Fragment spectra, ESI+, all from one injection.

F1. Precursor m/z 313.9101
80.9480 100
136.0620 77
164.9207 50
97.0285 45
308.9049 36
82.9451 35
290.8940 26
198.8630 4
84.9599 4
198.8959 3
Likely inorganic or metal-containing ion. Estimated probability 0.80. Retention time: 0.4 min.

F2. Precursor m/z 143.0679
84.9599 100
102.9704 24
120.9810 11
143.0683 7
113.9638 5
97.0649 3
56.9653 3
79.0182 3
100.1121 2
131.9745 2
Ion formula C5H12NaO3+; adduct and structure open. This ion alone may not settle the call. Some main peaks are unassigned, so the spectrum may be mixed. Retention time: 0.5 min.

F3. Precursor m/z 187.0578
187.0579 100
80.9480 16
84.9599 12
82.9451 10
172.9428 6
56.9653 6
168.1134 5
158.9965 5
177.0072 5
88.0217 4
No confident formula. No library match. Retention time: 0.4 min.

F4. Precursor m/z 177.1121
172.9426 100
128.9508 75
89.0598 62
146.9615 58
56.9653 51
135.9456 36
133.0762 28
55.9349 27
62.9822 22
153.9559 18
Tentative composition C8H17O4+. Some main peaks are unassigned, so the spectrum may be mixed. Retention time: 0.5 min.

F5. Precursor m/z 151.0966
89.0598 100 C4H9O2+ (*CCOCCO)
128.0193 34
100.0244 17
105.0033 8
118.0349 7
146.0298 5
86.9928 4
151.0966 4 precursor
110.0087 4
129.0202 3
Likely Triethylene glycol, OCCOCCOCCO (C6H14O4, [M+H]+). Likely class: Organooxygen compounds. Estimated probability 0.80. Retention time: 0.4 min.
Ranked candidates for C6H14O4 [M+H]+: 0.80 Triethylene glycol, OCCOCCOCCO; 0.20 none of these

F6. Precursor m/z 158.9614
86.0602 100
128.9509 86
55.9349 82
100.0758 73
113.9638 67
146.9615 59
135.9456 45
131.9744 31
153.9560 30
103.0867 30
Probably not a sample metabolite as such: iron adduct ion, FeC3H5NO3+. This scan alone may not settle the call. Estimated probability 0.95. Retention time: 0.5 min.

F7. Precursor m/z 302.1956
102.0914 100 C5H12NO+
302.1956 74 precursor
123.1169 27 C9H15+
202.1076 15 C9H16NO4+
274.9057 11
81.0700 7 C6H9+
62.0604 7 C2H8NO+
164.9207 6
256.8958 6
80.9480 5
[M+H]+ of C15H27NO5; a weak lead is CC1(C)CC(OC(=O)CCC(=O)O)CC(C)(C)N1CCO or something close to it. Estimated probability 0.50. Retention time: 0.4 min.
Ranked candidates for C15H27NO5 [M+H]+: 0.30 CC1(C)CC(O)CC(C)(C)N1CCOC(=O)CCC(=O)O; 0.30 CC1(C)CC(OC(=O)CCC(=O)O)CC(C)(C)N1CCO; 0.40 none of these

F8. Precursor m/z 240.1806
195.1229 100 C8H19O5+ (C2H7N lost)
89.0598 60 C4H9O2+
133.0860 34
142.9387 9
177.1124 7 C8H17O4+ (C2H9NO lost)
107.0704 6 C4H11O3+ (*OCCOCCO)
151.0967 5 C6H15O4+ (*OCCOCCOCCO)
196.1264 4
84.9598 4
103.0391 3
Likely 3,6,9,12-Tetraoxatetradecan-1-ol, CCOCCOCCOCCOCCO (C10H22O5, [M+NH4]+). Likely class: Organooxygen compounds. Estimated probability 0.73. Retention time: 0.4 min.
Ranked candidates for C10H22O5 [M+NH4]+: 0.73 3,6,9,12-Tetraoxatetradecan-1-ol, CCOCCOCCOCCOCCO; 0.27 none of these

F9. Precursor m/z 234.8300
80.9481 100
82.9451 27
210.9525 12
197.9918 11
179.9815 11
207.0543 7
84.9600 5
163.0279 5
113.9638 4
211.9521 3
Likely inorganic or metal-containing ion. Estimated probability 0.80. Retention time: 0.3 min.

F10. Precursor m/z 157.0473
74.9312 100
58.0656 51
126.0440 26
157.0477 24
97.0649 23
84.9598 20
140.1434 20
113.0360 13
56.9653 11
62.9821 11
Ion formula C5H10NaO4+; adduct and structure open. This ion alone may not settle the call. Some main peaks are unassigned, so the spectrum may be mixed. Retention time: 0.4 min.

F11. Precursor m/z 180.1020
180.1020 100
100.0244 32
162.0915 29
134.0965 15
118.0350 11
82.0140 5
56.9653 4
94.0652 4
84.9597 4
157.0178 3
Ion formula C10H14NO2+; adduct and structure open. Retention time: 0.4 min.

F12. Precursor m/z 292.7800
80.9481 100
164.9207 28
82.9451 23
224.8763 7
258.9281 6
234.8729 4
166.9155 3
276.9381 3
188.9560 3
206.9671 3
Likely inorganic or metal-containing ion. Estimated probability 0.80. Retention time: 0.3 min.

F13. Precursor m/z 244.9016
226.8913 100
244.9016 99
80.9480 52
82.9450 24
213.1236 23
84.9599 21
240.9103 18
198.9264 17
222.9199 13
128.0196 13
Likely inorganic or metal-containing ion. Estimated probability 0.80. Retention time: 0.4 min.

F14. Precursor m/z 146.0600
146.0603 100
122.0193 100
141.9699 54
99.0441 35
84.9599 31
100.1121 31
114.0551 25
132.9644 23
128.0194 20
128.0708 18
Tentative composition C9H8NO+. Some main peaks are unassigned, so the spectrum may be mixed. Retention time: 0.4 min.

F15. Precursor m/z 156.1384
58.0656 100 C3H8N+ (C6H10O lost)
156.1385 37 precursor
74.9312 16
83.0493 8 C5H7O+ (C4H11N lost)
141.9698 8
104.0307 7
132.9644 5
113.0360 5
100.0758 3
62.9821 3
Tentatively Triacetonamine, CC1(C)CC(=O)CC(C)(C)N1 (C9H17NO, [M+H]+). Likely class: Piperidines. Estimated probability 0.66. Retention time: 0.4 min.
Ranked candidates for C9H17NO [M+H]+: 0.66 Triacetonamine, CC1(C)CC(=O)CC(C)(C)N1; 0.03 2,2,6,6-tetramethylpiperidin-3-one, CC1(C)CCC(=O)C(C)(C)N1; 0.31 none of these

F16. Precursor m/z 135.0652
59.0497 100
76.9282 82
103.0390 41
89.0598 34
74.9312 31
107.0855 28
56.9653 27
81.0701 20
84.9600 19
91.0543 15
Ion C5H11O4+, likely [M+H]+ of C5H10O4; structure open. Some main peaks are unassigned, so the spectrum may be mixed. Retention time: 0.5 min.

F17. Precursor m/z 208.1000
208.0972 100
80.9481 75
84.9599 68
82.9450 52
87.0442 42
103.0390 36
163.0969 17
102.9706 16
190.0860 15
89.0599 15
By mass alone: 103.0390 C4H7O3+, 89.0599 C4H9O2+, 87.0442 C4H7O2+. No confident formula. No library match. Retention time: 0.4 min.

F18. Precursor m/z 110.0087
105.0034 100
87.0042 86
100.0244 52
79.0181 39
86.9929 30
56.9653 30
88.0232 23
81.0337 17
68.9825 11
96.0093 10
Probably not a sample metabolite as such: magnesium adduct ion, MgC3H4NO2+. Estimated probability 0.94. Retention time: 0.4 min.

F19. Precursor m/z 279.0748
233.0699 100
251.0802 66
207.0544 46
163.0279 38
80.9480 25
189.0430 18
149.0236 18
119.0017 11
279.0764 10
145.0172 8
Likely metal adduct ion. Estimated probability 0.60. Retention time: 0.5 min.

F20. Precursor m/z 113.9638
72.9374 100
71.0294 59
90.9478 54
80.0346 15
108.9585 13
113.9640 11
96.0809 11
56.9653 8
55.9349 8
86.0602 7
Probably not a sample metabolite as such: iron adduct ion, FeC2H4NO+. Estimated probability 0.97. Retention time: 0.4 min.

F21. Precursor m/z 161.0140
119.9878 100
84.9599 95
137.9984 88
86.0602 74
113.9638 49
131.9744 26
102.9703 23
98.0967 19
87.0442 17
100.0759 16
By mass alone: 87.0442 C4H7O2+. No confident formula. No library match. Retention time: 0.4 min.

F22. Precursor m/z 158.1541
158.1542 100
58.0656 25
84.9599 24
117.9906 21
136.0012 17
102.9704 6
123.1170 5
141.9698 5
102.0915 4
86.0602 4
Tentative composition C9H20NO+. Retention time: 0.3 min.

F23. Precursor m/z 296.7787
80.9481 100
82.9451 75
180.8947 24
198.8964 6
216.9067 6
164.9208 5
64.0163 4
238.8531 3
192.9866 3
Likely inorganic or metal-containing ion. Estimated probability 0.80. Retention time: 0.3 min.

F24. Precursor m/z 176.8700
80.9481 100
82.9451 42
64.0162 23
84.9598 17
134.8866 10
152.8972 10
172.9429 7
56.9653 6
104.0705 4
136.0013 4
Likely inorganic or metal-containing ion. Estimated probability 0.80. Retention time: 0.3 min.

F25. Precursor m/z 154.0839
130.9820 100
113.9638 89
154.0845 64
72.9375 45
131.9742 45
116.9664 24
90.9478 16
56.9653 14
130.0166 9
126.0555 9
Ion formula C6H13NNaO2+; adduct and structure open. This ion alone may not settle the call. Some main peaks are unassigned, so the spectrum may be mixed. Retention time: 0.5 min.

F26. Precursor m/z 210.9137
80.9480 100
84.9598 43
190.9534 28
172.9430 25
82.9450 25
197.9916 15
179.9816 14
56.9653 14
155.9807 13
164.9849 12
Likely inorganic or metal-containing ion. Estimated probability 0.80. Retention time: 0.3 min.

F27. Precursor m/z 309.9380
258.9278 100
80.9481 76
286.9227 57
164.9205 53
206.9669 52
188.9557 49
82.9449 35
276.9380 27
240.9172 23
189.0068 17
Likely inorganic or metal-containing ion. Estimated probability 0.80. Retention time: 0.4 min.

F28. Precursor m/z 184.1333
184.1334 100 precursor
102.0914 49 C5H12NO+ (C5H6O lost)
86.0602 33 C4H8NO+ (C6H10O lost)
84.9599 25
166.0500 13
143.9968 6
117.9798 5
80.9480 5
102.9701 5
113.9636 4
Ion C10H18NO2+, likely [M+H]+ of C10H17NO2; structure open. Estimated probability 0.81. Retention time: 0.4 min.

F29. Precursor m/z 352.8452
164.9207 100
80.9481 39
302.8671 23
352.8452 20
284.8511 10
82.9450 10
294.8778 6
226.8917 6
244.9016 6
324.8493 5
Likely inorganic or metal-containing ion. Estimated probability 0.80. Retention time: 0.4 min.

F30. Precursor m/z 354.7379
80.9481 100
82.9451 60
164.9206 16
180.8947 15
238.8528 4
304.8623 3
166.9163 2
Likely inorganic or metal-containing ion. Estimated probability 0.80. Retention time: 0.3 min.

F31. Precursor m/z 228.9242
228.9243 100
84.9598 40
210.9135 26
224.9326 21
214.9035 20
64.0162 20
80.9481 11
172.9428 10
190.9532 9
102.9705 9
Likely inorganic or metal-containing ion. Estimated probability 0.80. Retention time: 0.3 min.

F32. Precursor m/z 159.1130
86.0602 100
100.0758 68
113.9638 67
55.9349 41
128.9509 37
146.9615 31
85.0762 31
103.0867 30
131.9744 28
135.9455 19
Ion C7H15N2O2+, likely [M+H]+ of C7H14N2O2; structure open. Some main peaks are unassigned, so the spectrum may be mixed. Retention time: 0.4 min.

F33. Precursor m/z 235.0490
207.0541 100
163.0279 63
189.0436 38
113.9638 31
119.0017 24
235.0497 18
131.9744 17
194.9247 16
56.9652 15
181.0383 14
Likely metal adduct ion. Estimated probability 0.59. Retention time: 0.4 min.

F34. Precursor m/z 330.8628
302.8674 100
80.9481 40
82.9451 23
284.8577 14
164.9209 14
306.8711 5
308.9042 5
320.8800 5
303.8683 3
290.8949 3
Likely inorganic or metal-containing ion. Estimated probability 0.80. Retention time: 0.4 min.

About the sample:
Source given for the study: environmental samples
MS platform: Q Exactive
Preparation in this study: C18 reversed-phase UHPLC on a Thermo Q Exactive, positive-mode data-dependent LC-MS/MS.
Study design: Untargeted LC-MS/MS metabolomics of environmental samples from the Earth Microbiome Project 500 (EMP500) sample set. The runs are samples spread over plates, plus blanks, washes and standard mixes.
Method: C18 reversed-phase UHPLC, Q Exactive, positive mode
Title: EMP 500 Metabolomics
